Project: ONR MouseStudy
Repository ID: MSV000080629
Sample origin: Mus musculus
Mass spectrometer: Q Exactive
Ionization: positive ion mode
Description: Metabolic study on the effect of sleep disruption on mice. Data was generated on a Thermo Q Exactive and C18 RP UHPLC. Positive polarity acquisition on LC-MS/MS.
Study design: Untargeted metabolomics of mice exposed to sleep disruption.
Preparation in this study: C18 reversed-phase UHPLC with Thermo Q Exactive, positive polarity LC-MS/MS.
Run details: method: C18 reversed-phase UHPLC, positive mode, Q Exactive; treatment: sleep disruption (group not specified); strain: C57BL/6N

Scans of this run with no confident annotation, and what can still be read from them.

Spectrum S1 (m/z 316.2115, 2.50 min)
strong (>30%): 112.0757 [C6H10NO+] 149.0599 [C9H9O2+] 280.1903 [C16H26NO3+] 316.2117 [C16H30NO5+ precursor]
medium (5-30%): 70.0655 [C4H8N+] 81.0700 [C6H9+] 84.0809 [C5H10N+] 86.0966 [C5H12N+] 93.0699 [C7H9+] 95.0855 [C7H11+] 100.0757 [C5H10NO+] 101.0598 [C5H9O2+] 105.0700 [C8H9+] 107.0491 [C7H7O+] 107.0855 [C8H11+] 116.0707 [C5H10NO2+] 121.1011 133.0648 [C9H9O+] 133.1012 135.1169 [C10H15+] 140.0705 [C7H10NO2+] 145.1012 [C11H13+] 156.1017 [C8H14NO2+] 180.1384 [C11H18NO+] 198.1489 [C11H20NO2+] 217.1218 [C14H17O2+] 228.0478 252.1959 [C15H26NO2+] 253.1961 263.1275 270.2061 [C15H28NO3+] 271.1072 271.2067 281.1932 299.1143 299.2011
Identity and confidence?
Tentatively the lipid CAR 9:1;O (C16H29NO5, [M+H]+). A better scan would help confirm this. Estimated probability 0.52.

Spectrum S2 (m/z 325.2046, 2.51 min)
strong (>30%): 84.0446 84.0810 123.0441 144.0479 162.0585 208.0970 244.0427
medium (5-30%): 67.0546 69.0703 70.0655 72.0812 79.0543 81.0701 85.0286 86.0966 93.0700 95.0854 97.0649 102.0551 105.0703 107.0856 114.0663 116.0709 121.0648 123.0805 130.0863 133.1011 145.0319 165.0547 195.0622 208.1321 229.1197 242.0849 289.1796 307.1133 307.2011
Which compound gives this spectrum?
By mass alone: 123.0805 C8H11O+, 123.0441 C7H7O2+, 116.0709 C5H10NO2+, 107.0856 C8H11+, 105.0703 C8H9+, 102.0551 C4H8NO2+, 97.0649 C6H9O+, 95.0854 C7H11+, 93.0700 C7H9+, 86.0966 C5H12N+, 85.0286 C4H5O2+, 84.0810 C5H10N+, 84.0446 C4H6NO+, 81.0701 C6H9+, 79.0543 C6H7+, 72.0812 C4H10N+, 70.0655 C4H8N+, 69.0703 C5H9+, 67.0546 C5H7+. Commonly read as 86.0966 (leucine or isoleucine immonium), 84.0810 (lysine or pipecolate immonium), 84.0446 (glutamate or glutamine fragment), though other structures fit.

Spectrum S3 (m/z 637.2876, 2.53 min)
strong (>30%): 140.0706 [C7H10NO2+] 148.0757 [C9H10NO+] 164.0707 [C9H10NO2+] 166.0863 [C9H12NO2+] 311.1382 [C18H19N2O3+] 312.1441 452.2179 [C25H30N3O5+]
medium (5-30%): 70.0655 [C4H8N+] 72.0811 [C4H10N+] 84.0808 [C5H10N+] 86.0965 [C5H12N+] 116.0706 [C5H10NO2+] 122.0600 [C7H8NO+] 165.0747 192.1019 [C11H14NO2+] 261.1235 [C14H17N2O3+] 287.1385 [C16H19N2O3+] 288.1421 305.1488 [C16H21N2O4+] 306.1523 307.1645 [C16H23N2O4+] 313.1530 [C18H21N2O3+] 453.2213
weak (<5%): 110.0710 120.0809 136.0755 141.0744 142.0862 149.0792 167.0903 213.1221 297.1229 308.1693 314.1585 337.1189 593.2961 [C32H41N4O7+]
What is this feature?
Tentative composition C33H41N4O9+. Estimated probability 0.74.

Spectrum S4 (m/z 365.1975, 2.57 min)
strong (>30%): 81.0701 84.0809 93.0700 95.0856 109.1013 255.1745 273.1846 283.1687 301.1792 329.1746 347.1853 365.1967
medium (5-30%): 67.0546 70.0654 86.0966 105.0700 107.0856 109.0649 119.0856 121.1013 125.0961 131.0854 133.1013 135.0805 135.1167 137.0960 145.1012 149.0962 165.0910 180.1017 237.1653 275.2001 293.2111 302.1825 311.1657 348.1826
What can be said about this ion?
Candidate ion formulas, none certain: C21H25N4O2+ (100% of fragment height). If right, neutral C21H24N4O2, [M+H]+. Under C21H25N4O2+: assigned ions: 347.1853 C21H23N4O+, 329.1746 C21H21N4+, 283.1687 C19H23O2+, 255.1745 C18H23O+, 180.1017 C10H14NO2+, 165.0910 C10H13O2+, 149.0962 C10H13O+, 145.1012 C11H13+, 137.0960 C9H13O+, 135.1167 C10H15+, 135.0805 C9H11O+, 131.0854 C10H11+, 125.0961 C8H13O+, 119.0856 C9H11+, 109.1013 C8H13+, 109.0649 C7H9O+, 107.0856 C8H11+, 105.0700 C8H9+, 95.0856 C7H11+, 93.0700 C7H9+, 86.0966 C5H12N+, 84.0809 C5H10N+, 81.0701 C6H9+, 70.0654 C4H8N+, 67.0546 C5H7+.

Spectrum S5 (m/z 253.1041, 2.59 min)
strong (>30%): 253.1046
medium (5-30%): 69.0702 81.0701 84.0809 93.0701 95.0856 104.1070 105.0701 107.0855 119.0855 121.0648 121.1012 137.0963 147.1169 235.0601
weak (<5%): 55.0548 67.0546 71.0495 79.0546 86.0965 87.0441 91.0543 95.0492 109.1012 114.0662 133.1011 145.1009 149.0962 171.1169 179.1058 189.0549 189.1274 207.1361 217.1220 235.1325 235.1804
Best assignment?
By mass alone: 137.0963 C9H13O+, 109.1012 C8H13+, 107.0855 C8H11+, 104.1070 C5H14NO+, 95.0856 C7H11+, 95.0492 C6H7O+, 93.0701 C7H9+, 91.0543 C7H7+, 87.0441 C4H7O2+, 86.0965 C5H12N+, 84.0809 C5H10N+, 81.0701 C6H9+, 79.0546 C6H7+, 71.0495 C4H7O+, 69.0702 C5H9+, 67.0546 C5H7+, 55.0548 C4H7+. Commonly read as 104.1070 (choline), 91.0543 (benzyl or tropylium), 86.0965 (leucine or isoleucine immonium), though other structures fit.

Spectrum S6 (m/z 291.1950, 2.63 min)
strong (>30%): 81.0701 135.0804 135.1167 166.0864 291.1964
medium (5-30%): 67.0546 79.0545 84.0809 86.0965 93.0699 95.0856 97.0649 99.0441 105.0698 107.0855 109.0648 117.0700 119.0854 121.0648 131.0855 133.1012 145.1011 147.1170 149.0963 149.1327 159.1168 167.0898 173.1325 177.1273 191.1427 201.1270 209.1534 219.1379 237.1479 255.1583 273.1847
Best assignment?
Mass differences fit H2O to 273.1847. By mass alone: 173.1325 C13H17+, 159.1168 C12H15+, 149.1327 C11H17+, 149.0963 C10H13O+, 147.1170 C11H15+, 145.1011 C11H13+, 135.1167 C10H15+, 131.0855 C10H11+, 119.0854 C9H11+, 117.0700 C9H9+, 107.0855 C8H11+, 105.0698 C8H9+, 99.0441 C5H7O2+, 97.0649 C6H9O+, 95.0856 C7H11+, 93.0699 C7H9+, 86.0965 C5H12N+, 84.0809 C5H10N+, 81.0701 C6H9+, 79.0545 C6H7+, 67.0546 C5H7+.

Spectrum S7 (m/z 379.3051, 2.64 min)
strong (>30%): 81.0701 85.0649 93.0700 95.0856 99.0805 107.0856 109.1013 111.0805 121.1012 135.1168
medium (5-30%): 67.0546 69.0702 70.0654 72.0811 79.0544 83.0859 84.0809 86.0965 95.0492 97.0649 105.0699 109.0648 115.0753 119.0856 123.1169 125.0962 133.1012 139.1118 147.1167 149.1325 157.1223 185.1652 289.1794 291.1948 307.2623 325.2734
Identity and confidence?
Mass differences fit 3 H2O to 325.2734. By mass alone: 149.1325 C11H17+, 147.1167 C11H15+, 139.1118 C9H15O+, 135.1168 C10H15+, 125.0962 C8H13O+, 123.1169 C9H15+, 119.0856 C9H11+, 109.1013 C8H13+, 109.0648 C7H9O+, 107.0856 C8H11+, 105.0699 C8H9+, 99.0805 C6H11O+, 97.0649 C6H9O+, 95.0856 C7H11+, 93.0700 C7H9+, 86.0965 C5H12N+, 85.0649 C5H9O+, 84.0809 C5H10N+, 83.0859 C6H11+, 81.0701 C6H9+, 79.0544 C6H7+, 72.0811 C4H10N+, 70.0654 C4H8N+, 69.0702 C5H9+, 67.0546 C5H7+. Commonly read as 86.0965 (leucine or isoleucine immonium), 84.0809 (lysine or pipecolate immonium), though other structures fit.

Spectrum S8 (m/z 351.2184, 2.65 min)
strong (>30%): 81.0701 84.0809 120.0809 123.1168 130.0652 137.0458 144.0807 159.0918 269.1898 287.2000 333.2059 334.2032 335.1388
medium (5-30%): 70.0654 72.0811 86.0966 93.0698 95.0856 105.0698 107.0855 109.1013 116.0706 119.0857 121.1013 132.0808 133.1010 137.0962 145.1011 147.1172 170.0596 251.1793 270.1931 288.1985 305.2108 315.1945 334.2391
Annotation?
By mass alone: 159.0918 C10H11N2+, 147.1172 C11H15+, 145.1011 C11H13+, 144.0807 C10H10N+, 137.0962 C9H13O+, 132.0808 C9H10N+, 130.0652 C9H8N+, 123.1168 C9H15+, 120.0809 C8H10N+, 119.0857 C9H11+, 116.0706 C5H10NO2+, 109.1013 C8H13+, 107.0855 C8H11+, 105.0698 C8H9+, 95.0856 C7H11+, 93.0698 C7H9+, 86.0966 C5H12N+, 84.0809 C5H10N+, 81.0701 C6H9+, 72.0811 C4H10N+, 70.0654 C4H8N+. Commonly read as 159.0918 (tryptophan immonium), 130.0652 (indole methylene), 120.0809 (phenylalanine immonium), though other structures fit. Candidate ion formulas, none certain: C21H27N4O+ (74% of fragment height).

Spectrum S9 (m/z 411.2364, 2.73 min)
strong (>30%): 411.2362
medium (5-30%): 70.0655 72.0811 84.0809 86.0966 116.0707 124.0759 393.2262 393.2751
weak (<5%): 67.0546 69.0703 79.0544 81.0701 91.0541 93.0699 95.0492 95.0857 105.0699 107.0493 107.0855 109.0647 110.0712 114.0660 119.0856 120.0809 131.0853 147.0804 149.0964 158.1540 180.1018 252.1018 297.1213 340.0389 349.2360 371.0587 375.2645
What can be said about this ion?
Mass differences fit H2O to 393.2262. By mass alone: 158.1540 C9H20NO+, 149.0964 C10H13O+, 131.0853 C10H11+, 124.0759 C7H10NO+, 120.0809 C8H10N+, 119.0856 C9H11+, 116.0707 C5H10NO2+, 114.0660 C4H8N3O+, 110.0712 C5H8N3+, 107.0855 C8H11+, 107.0493 C7H7O+, 105.0699 C8H9+, 95.0857 C7H11+, 95.0492 C6H7O+, 93.0699 C7H9+, 91.0541 C7H7+, 86.0966 C5H12N+, 84.0809 C5H10N+, 81.0701 C6H9+, 79.0544 C6H7+, 72.0811 C4H10N+, 70.0655 C4H8N+, 69.0703 C5H9+, 67.0546 C5H7+. Commonly read as 120.0809 (phenylalanine immonium), 110.0712 (histidine immonium), 91.0541 (benzyl or tropylium), though other structures fit.

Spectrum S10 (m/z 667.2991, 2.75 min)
strong (>30%): 70.0654 [C4H8N+] 72.0810 [C4H10N+] 84.0809 [C5H10N+] 86.0965 [C5H12N+] 116.0705 [C5H10NO2+] 120.0808 [C8H10N+] 140.0707 [C7H10NO2+] 148.0753 [C9H10NO+] 164.0711 [C9H10NO2+] 166.0862 [C9H12NO2+] 180.1018 [C10H14NO2+] 208.0964 [C11H14NO3+] 287.1028 [C15H15N2O4+] 305.1490 [C16H21N2O4+] 311.1380 [C18H19N2O3+] 313.1219 [C22H17O2+] 327.1340 [C18H19N2O4+] 337.1181 [C19H17N2O4+] 338.1244 [C16H20NO7+] 339.1338 [C19H19N2O4+] 341.1497 [C19H21N2O4+] 452.2178 [C25H30N3O5+] 482.2284 [C26H32N3O6+] 494.1935 526.2175 [C27H32N3O8+]
medium (5-30%): 84.0445 [C4H6NO+] 110.0711 [C5H8N3+] 136.0758 [C8H10NO+] 174.0546 [C10H8NO2+] 287.1378 [C16H19N2O3+] 297.1227 [C17H17N2O3+] 310.1277 [C15H20NO6+] 312.1427 478.1969 [C26H28N3O6+] 483.2316 635.2693 [C33H39N4O9+]
Identity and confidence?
Tentative composition C34H43N4O10+. A better scan would help confirm this. Estimated probability 0.73.
Ranked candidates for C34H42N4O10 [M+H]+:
Cc1c(C=O)[nH]c(Cc2[nH]c3c(c2C)C(=O)C(C(=O)O)C3c2[nH]c(CC3NC(=O)C(C(O)CO)C3C)c(C)c2CCC(=O)O)c1CCO (in silico) 0.07
COC(=O)C1C(=O)C2=C(C)C(CC3NC(=O)C(C)=C3CCO)=NC2C1c1[nH]c(CC2NC(=O)C(C(O)CO)=C2C)c(C)c1CCC(=O)O 0.03
other 0.90

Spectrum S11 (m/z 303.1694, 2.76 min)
strong (>30%): 180.1019 [C10H14NO2+]
medium (5-30%): 124.0757 [C7H10NO+] 181.1054 258.1519 303.1699 [C17H23N2O3+ precursor]
weak (<5%): 81.0701 [C6H9+] 84.0809 [C5H10N+] 86.0965 93.0700 95.0857 107.0494 107.0856 109.1011 120.0809 121.1011 130.0654 133.1012 138.0912 143.0703 240.1418 243.1501 [C15H19N2O+] 257.1313
What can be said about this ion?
Tentative composition C17H23N2O3+. Estimated probability 0.53.

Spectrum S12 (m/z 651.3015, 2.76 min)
strong (>30%): 70.0654 [C4H8N+] 72.0811 [C4H10N+] 84.0809 [C5H10N+] 86.0965 [C5H12N+] 116.0708 [C5H10NO2+] 140.0706 [C7H10NO2+] 164.0706 [C9H10NO2+] 174.0546 [C10H8NO2+] 180.1017 [C10H14NO2+] 182.0809 [C9H12NO3+] 204.0656 [C11H10NO3+] 206.0813 [C11H12NO3+] 206.1177 [C12H16NO2+] 313.1183 [C17H17N2O4+] 327.1336 [C18H19N2O4+] 337.1183 [C19H17N2O4+] 345.1441 [C18H21N2O5+] 369.1447 [C20H21N2O5+] 510.2249
medium (5-30%): 84.0446 [C4H6NO+] 110.0714 [C5H8N3+] 120.0808 [C8H10N+] 122.0597 [C7H8NO+] 124.0755 [C7H10NO+] 126.0910 [C7H12NO+] 129.1025 [C6H13N2O+] 136.0757 [C8H10NO+] 166.0862 [C9H12NO2+] 287.1391 [C16H19N2O3+] 314.1199 331.1289 [C17H19N2O5+] 338.1252 [C16H20NO7+] 370.1492 [C17H24NO8+] 414.1550 [C22H24NO7+] 478.1960 [C26H28N3O6+] 511.2263
Best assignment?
C34H43N4O9+; most likely C34H42N4O9 as [M+H]+. No structure assigned. A better scan would help confirm this. Estimated probability 0.78.

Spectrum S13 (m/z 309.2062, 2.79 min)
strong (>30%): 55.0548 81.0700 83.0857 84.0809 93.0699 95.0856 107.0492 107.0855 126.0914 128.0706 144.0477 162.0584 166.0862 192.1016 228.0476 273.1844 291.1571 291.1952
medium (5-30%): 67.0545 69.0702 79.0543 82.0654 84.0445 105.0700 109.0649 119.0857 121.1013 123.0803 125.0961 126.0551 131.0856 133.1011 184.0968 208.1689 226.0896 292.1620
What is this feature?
Mass differences fit H2O to 291.1952, 2 H2O to 273.1844. By mass alone: 131.0856 C10H11+, 125.0961 C8H13O+, 119.0857 C9H11+, 109.0649 C7H9O+, 107.0855 C8H11+, 107.0492 C7H7O+, 105.0700 C8H9+, 95.0856 C7H11+, 93.0699 C7H9+, 84.0809 C5H10N+, 84.0445 C4H6NO+, 83.0857 C6H11+, 82.0654 C5H8N+, 81.0700 C6H9+, 79.0543 C6H7+, 69.0702 C5H9+, 67.0545 C5H7+, 55.0548 C4H7+. Commonly read as 84.0809 (lysine or pipecolate immonium), 84.0445 (glutamate or glutamine fragment), though other structures fit.

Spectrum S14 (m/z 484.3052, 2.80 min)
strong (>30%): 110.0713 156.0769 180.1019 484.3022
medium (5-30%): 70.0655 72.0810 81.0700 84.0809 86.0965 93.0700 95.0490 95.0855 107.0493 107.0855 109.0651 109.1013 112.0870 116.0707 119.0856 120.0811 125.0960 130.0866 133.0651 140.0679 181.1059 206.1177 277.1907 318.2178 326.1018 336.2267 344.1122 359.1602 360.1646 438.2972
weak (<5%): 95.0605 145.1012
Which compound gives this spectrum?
By mass alone: 130.0866 C6H12NO2+, 120.0811 C8H10N+, 119.0856 C9H11+, 116.0707 C5H10NO2+, 109.1013 C8H13+, 109.0651 C7H9O+, 107.0855 C8H11+, 107.0493 C7H7O+, 95.0855 C7H11+, 93.0700 C7H9+, 86.0965 C5H12N+, 84.0809 C5H10N+, 81.0700 C6H9+, 72.0810 C4H10N+, 70.0655 C4H8N+. Commonly read as 86.0965 (leucine or isoleucine immonium), 84.0809 (lysine or pipecolate immonium), 70.0655 (proline immonium), though other structures fit.

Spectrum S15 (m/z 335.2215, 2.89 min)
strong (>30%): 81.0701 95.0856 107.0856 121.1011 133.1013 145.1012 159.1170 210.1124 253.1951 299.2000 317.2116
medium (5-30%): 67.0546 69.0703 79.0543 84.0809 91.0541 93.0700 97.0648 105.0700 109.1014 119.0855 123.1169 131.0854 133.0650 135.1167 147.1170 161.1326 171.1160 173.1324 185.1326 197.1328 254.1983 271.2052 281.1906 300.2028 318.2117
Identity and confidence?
Mass differences fit H2O to 317.2116, 2 H2O to 299.2000, 3 H2O to 281.1906, CH2O2 + H2O to 271.2052. By mass alone: 173.1324 C13H17+, 171.1160 C13H15+, 161.1326 C12H17+, 159.1170 C12H15+, 147.1170 C11H15+, 145.1012 C11H13+, 135.1167 C10H15+, 131.0854 C10H11+, 123.1169 C9H15+, 119.0855 C9H11+, 109.1014 C8H13+, 107.0856 C8H11+, 105.0700 C8H9+, 97.0648 C6H9O+, 95.0856 C7H11+, 93.0700 C7H9+, 91.0541 C7H7+, 84.0809 C5H10N+, 81.0701 C6H9+, 79.0543 C6H7+, 69.0703 C5H9+, 67.0546 C5H7+. Commonly read as 91.0541 (benzyl or tropylium), 84.0809 (lysine or pipecolate immonium), though other structures fit.

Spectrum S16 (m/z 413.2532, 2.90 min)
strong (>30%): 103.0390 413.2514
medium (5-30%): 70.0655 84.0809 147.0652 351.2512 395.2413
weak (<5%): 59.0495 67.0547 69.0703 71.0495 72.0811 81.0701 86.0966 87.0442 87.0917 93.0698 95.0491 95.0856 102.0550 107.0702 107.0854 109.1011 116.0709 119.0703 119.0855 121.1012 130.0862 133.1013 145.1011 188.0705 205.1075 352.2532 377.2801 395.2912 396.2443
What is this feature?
By mass alone: 119.0703 C5H11O3+, 116.0709 C5H10NO2+, 107.0854 C8H11+, 107.0702 C4H11O3+, 103.0390 C4H7O3+, 95.0856 C7H11+, 93.0698 C7H9+, 87.0917 C4H11N2+, 87.0442 C4H7O2+, 86.0966 C5H12N+, 84.0809 C5H10N+, 81.0701 C6H9+, 72.0811 C4H10N+, 70.0655 C4H8N+, 59.0495 C3H7O+. Commonly read as 84.0809 (lysine or pipecolate immonium), 70.0655 (proline immonium), though other structures fit.
